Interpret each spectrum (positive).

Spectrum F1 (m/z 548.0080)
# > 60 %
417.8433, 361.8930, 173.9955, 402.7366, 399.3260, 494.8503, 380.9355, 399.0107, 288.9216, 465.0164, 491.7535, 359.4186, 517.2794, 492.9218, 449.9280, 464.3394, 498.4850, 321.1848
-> Reads as inorganic or metal-containing ion. Observed at 12.5 min.

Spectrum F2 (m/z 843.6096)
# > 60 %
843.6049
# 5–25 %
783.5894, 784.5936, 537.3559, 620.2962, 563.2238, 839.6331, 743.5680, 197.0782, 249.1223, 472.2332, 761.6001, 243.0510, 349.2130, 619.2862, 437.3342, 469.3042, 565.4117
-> Neutral losses: C2H4O2 to 783.5894. Formula: undetermined. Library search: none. Observed at 10.9 min.

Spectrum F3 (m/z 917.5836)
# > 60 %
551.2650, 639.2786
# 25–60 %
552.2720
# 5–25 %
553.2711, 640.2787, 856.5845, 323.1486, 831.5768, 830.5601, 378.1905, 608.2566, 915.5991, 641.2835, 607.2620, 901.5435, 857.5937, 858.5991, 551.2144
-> Ion formula probably C45H87N2NaO13P+. Another ion of the same compound would help confirm this. Observed at 10.3 min.

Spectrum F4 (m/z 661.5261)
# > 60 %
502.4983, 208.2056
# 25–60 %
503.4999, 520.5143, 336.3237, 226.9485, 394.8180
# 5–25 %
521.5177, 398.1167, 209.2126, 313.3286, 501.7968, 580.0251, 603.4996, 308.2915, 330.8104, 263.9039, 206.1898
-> Probably PE-Cer 34:1;O2, C36H73N2O6P, as [M+H]+. Observed at 12.1 min.

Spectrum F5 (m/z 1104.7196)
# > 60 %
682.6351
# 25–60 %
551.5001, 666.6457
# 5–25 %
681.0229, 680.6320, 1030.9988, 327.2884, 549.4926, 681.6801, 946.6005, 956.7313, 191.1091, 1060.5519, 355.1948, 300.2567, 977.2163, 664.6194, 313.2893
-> Tentatively MIPC-D (C24), CCCCCCCCCCCCCCCCCCCCCC(O)C(O)C(=O)NC(COP(=O)(O)OC1C(O)C(O)C(O)C(O)C1OC1OC(CO)C(O)C(O)C1O)C(O)C(O)CCCCCCCCCCCCCC or a related isomer (C54H106NO19P, [M+H]+). This scan alone may not settle the call. Observed at 12.2 min.
Structure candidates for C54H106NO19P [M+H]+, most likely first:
17% MIPC-D (C24), CCCCCCCCCCCCCCCCCCCCCC(O)C(O)C(=O)NC(COP(=O)(O)OC1C(O)C(O)C(O)C(O)C1OC1OC(CO)C(O)C(O)C1O)C(O)C(O)CCCCCCCCCCCCCC
83% other
Annotated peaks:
313.2893 C23H37+
327.2884 C20H39O3+
355.1948 C15H31O9+
681.6801 C47H87NO+•
682.6351 C42H84NO5+

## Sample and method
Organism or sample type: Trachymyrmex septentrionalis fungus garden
Instrument: maXis
Extract: dichloromethane/methanol
Material: fungus garden
Method: C18 reversed phase, ESI, maXis Q-TOF
Data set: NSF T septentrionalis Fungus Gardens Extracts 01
